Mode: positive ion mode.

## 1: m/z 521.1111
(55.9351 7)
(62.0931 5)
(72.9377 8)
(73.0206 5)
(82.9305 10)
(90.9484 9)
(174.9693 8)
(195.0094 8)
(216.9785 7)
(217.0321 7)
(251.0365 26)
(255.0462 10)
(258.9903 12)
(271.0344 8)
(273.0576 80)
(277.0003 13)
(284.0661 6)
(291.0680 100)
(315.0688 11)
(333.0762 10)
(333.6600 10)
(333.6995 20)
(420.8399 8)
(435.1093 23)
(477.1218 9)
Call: Tentative composition C18H26NaO16+. Observed at 350 s.

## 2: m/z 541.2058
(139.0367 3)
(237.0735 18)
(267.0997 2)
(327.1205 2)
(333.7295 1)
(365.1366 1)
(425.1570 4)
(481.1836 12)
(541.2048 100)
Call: Tentative composition C24H38KO11+. This ion alone may not settle the call. Observed at 358 s.

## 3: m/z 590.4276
(57.0708 9) C4H9+
(71.0863 32) C5H11+
(85.1018 23) C6H13+
(87.0444 11) C4H7O2+
(89.0603 100)
(121.0648 10) C8H9O+
(131.0708 8) C6H11O3+
(133.0861 94)
(140.8166 5)
(147.0814 7) C10H11O+
(165.0911 17) C10H13O2+
(177.1120 27)
(209.1173 12) C12H17O3+
(247.2055 24) C17H27O+
(273.2232 6)
(291.2320 52) C19H31O2+
(333.7471 6)
(333.7823 13)
(333.8341 10)
(335.2569 7)
(420.9631 7)
(442.2861 7)
(447.2590 6) C22H39O9+
(517.9551 5)
(551.1174 6)
(573.3997 21) C31H57O9+
(586.3115 6)
(590.4277 8) C31H60NO9+ (precursor)
Call: Tentatively CCCCCCCCCc1ccc(OCCOCCOCCOCCOCCOCCOCCOCCO)cc1 or a related isomer (C31H56O9, [M+NH4]+). Class: Phenol ethers. Observed at 409 s.
Candidates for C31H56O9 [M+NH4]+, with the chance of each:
0.30 CCCCCCCCCc1ccc(OCCOCCOCCOCCOCCOCCOCCOCCO)cc1
0.20 CCCCCCC(C)(C)c1ccc(OCCOCCOCCOCCOCCOCCOCCOCCO)cc1
0.50 none of these

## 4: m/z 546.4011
(57.0708 13) C4H9+
(71.0863 37) C5H11+
(85.1018 20) C6H13+
(87.0447 9) C4H7O2+
(88.0007 6)
(89.0603 100)
(121.0650 28) C8H9O+
(131.0708 6) C6H11O3+
(133.0862 87)
(147.0811 10) C10H11O+
(163.1115 5) C11H15O+
(165.0913 29) C10H13O2+
(167.9167 6)
(177.1125 33)
(209.1178 17) C12H17O3+
(221.1394 8)
(237.7361 5)
(247.2055 23) C17H27O+
(291.2325 55) C19H31O2+
(315.1793 11)
(317.2433 7)
(333.7390 14)
(333.7784 11)
(335.2572 6)
(403.2310 32)
(420.9375 9)
(429.2834 5)
(529.3742 28) C29H53O8+
Call: Tentatively CCCCCCCCCc1ccc(OCCOCCOCCOCCOCCOCCOCCO)cc1 or a related isomer (C29H52O8, [M+NH4]+). Class: Benzene and substituted derivatives. Observed at 419 s.
Candidates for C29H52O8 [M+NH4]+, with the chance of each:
0.21 CCCCCCCCCc1ccc(OCCOCCOCCOCCOCCOCCOCCO)cc1
0.18 CCCCCCC(C)(C)c1ccc(OCCOCCOCCOCCOCCOCCOCCO)cc1
0.61 none of these

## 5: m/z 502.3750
(57.0708 16) C4H9+
(71.0863 31) C5H11+
(85.1018 23) C6H13+
(87.0447 8) C4H7O2+
(89.0603 100)
(121.0650 30) C8H9O+
(127.1489 5) C9H19+
(133.0862 87)
(147.0809 6) C10H11O+
(165.0911 51) C10H13O2+
(177.1126 31)
(209.1175 20) C12H17O3+
(247.2052 24) C17H27O+
(271.1544 7) C14H23O5+
(291.2323 55)
(315.1808 5) C16H27O6+
(335.2576 6)
(359.2066 64) C18H31O7+
(485.3479 41) C27H49O7+
Call: Tentatively CCCCCCCCCc1ccc(OCCOCCOCCOCCOCCOCCO)cc1 or a related isomer (C27H48O7, [M+NH4]+). Observed at 437 s.
Candidates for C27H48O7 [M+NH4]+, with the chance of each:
0.21 CCCCCCC(C)(C)c1ccc(OCCOCCOCCOCCOCCOCCO)cc1
0.14 CCCCCCCCCc1ccc(OCCOCCOCCOCCOCCOCCO)cc1
0.65 none of these

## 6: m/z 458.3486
(57.0707 9) C4H9+
(71.0862 27) C5H11+
(85.1018 17) C6H13+
(89.0604 58)
(121.0651 29) C8H9O+
(133.0861 63)
(147.0805 5) C10H11O+
(165.0913 45) C10H13O2+
(177.1126 14)
(209.1173 24) C12H17O3+
(227.1273 6) C12H19O4+
(247.2046 13)
(271.1562 5)
(291.2322 22)
(315.1804 100) C16H27O6+
(441.3220 23) C25H45O6+
Call: Tentatively CCCCCCCCCc1ccc(OCCOCCOCCOCCOCCO)cc1 or a related isomer (C25H44O6, [M+NH4]+). Observed at 438 s.
Candidates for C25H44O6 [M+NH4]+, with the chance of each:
0.28 CCCCCCC(C)(C)c1ccc(OCCOCCOCCOCCOCCO)cc1
0.14 CCCCCCCCCc1ccc(OCCOCCOCCOCCOCCO)cc1
0.58 none of these

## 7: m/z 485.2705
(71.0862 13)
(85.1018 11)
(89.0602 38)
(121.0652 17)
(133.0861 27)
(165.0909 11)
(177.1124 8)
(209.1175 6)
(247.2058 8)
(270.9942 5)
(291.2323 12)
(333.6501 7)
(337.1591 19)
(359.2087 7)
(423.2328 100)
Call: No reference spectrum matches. No formula scored well. By mass alone: 133.0861 C6H13O3+, 121.0652 C8H9O+, 89.0602 C4H9O2+, 85.1018 C6H13+, 71.0862 C5H11+. Observed at 439 s.

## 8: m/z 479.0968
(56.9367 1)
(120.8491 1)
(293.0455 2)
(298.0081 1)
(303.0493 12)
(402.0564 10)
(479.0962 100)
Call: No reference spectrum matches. Ranked ion formulas (unconfirmed): C23H20NaO10+ (82% of fragment height). Observed at 443 s.

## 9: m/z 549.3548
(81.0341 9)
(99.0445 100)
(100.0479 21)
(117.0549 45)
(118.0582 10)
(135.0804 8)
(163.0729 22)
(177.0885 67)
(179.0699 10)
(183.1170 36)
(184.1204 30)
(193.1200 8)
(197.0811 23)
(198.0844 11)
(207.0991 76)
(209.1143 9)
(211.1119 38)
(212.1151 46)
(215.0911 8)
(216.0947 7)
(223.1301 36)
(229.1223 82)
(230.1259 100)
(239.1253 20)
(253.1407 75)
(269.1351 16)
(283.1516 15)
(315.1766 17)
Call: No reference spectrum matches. No formula scored well. By mass alone: 135.0804 C9H11O+, 117.0549 C5H9O3+, 99.0445 C5H7O2+, 81.0341 C5H5O+. Observed at 445 s.

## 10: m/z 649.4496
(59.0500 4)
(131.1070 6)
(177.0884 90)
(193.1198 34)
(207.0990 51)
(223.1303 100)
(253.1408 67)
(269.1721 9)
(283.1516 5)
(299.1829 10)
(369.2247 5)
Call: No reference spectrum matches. Ranked ion formulas (unconfirmed): C32H66NaO11+ (93% of fragment height). By mass alone: 131.1070 C7H15O2+. Observed at 446 s.

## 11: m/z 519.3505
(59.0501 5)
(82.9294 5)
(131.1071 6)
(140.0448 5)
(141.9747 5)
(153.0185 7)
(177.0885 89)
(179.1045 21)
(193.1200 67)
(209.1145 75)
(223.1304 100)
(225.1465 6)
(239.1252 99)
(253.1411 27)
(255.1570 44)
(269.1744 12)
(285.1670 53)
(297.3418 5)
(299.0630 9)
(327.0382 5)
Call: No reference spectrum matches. No formula scored well. By mass alone: 131.1071 C7H15O2+. Observed at 448 s.

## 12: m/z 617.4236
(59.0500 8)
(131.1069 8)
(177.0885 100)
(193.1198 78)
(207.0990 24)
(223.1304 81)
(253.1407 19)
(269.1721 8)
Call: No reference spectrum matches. No formula scored well. By mass alone: 131.1069 C7H15O2+. Observed at 450 s.

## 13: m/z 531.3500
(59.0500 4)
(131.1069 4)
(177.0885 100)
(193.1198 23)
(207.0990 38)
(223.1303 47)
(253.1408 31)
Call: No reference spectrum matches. Ranked ion formulas (unconfirmed): C26H52NaO9+ (95% of fragment height). Observed at 451 s.

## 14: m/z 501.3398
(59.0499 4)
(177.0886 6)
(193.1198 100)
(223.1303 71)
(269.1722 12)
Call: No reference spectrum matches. Ranked ion formulas (unconfirmed): C25H50NaO8+ (88% of fragment height). Top candidate: [M+Na]+ of C25H50O8. If C25H50NaO8+: main product ions: 269.1722 C13H26NaO4+, 223.1303 C11H20NaO3+, 193.1198 C10H18NaO2+, 59.0499 C3H7O+. Observed at 451 s.

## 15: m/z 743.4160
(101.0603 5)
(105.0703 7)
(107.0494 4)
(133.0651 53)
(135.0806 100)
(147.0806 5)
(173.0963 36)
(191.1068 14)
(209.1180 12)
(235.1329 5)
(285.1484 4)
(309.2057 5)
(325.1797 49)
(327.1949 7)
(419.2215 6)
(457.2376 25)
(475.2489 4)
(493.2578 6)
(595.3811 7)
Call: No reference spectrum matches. Ranked ion formulas (unconfirmed): C45H59O9+ (97% of fragment height). Top candidate: [M+H]+ of C45H58O9. If C45H59O9+: main product ions: 595.3811 C40H51O4+, 493.2578 C30H37O6+, 475.2489 C30H35O5+, 457.2376 C30H33O4+, 419.2215 C27H31O4+, 327.1949 C21H27O3+, 325.1797 C21H25O3+, 309.2057 C18H29O4+, 285.1484 C18H21O3+, 235.1329 C14H19O3+, 209.1180 C12H17O3+, 191.1068 C12H15O2+, 173.0963 C12H13O+, 147.0806 C10H11O+, 135.0806 C9H11O+, 133.0651 C9H9O+, 107.0494 C7H7O+, 105.0703 C8H9+, 101.0603 C5H9O2+. Observed at 453 s.

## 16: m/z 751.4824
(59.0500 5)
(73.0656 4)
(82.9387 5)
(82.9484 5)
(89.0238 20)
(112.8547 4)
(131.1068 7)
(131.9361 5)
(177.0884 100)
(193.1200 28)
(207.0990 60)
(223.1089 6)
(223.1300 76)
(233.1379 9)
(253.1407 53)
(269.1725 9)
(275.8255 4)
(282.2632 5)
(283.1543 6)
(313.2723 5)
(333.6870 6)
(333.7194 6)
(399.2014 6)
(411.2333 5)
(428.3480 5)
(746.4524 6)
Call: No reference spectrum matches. Ranked ion formulas (unconfirmed): C36H72NaO14+ (79% of fragment height). By mass alone: 131.1068 C7H15O2+, 89.0238 C3H5O3+. Observed at 454 s.

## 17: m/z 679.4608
(131.1071 4) C7H15O2+
(177.0884 92)
(193.1199 34)
(207.0990 50)
(223.1303 100)
(253.1407 77)
(269.1720 11) C13H26NaO4+
(283.1516 7)
(299.1828 16) C14H28NaO5+
(369.2257 5)
Call: [M+Na]+ of C33H68O12, probably PPG (11), CC(O)COC(C)COC(C)COC(C)COC(C)COC(C)COC(C)COC(C)COC(C)COC(C)COC(C)CO. This ion alone may not settle the call. Observed at 457 s.

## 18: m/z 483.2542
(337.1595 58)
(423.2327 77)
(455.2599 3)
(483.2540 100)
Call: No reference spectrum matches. Ranked ion formulas (unconfirmed): C32H35O4+ (86% of fragment height). Top candidate: [M+H]+ of C32H34O4. If C32H35O4+: peaks explained: 455.2599 C31H35O3+, 423.2327 C30H31O2+, 337.1595 C25H21O+. Losses from the precursor: C2H4O2 to 423.2327. Observed at 458 s.

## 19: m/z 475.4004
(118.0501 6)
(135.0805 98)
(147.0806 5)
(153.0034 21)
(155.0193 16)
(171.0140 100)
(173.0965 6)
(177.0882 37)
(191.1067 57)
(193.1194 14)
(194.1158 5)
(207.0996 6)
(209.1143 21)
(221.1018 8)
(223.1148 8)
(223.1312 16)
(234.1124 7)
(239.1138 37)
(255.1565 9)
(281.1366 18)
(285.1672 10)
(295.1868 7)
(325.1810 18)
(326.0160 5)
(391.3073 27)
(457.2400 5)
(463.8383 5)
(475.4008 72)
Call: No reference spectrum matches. No formula scored well. By mass alone: 135.0805 C9H11O+, 118.0501 C4H8NO3+. Observed at 461 s.

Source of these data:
Organism: Liatris spicata
MS platform: Orbitrap Fusion
Sample metadata: setting: botanical garden, adult live plants; material: stem
Study: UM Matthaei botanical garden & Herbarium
Keywords: Plant peptides
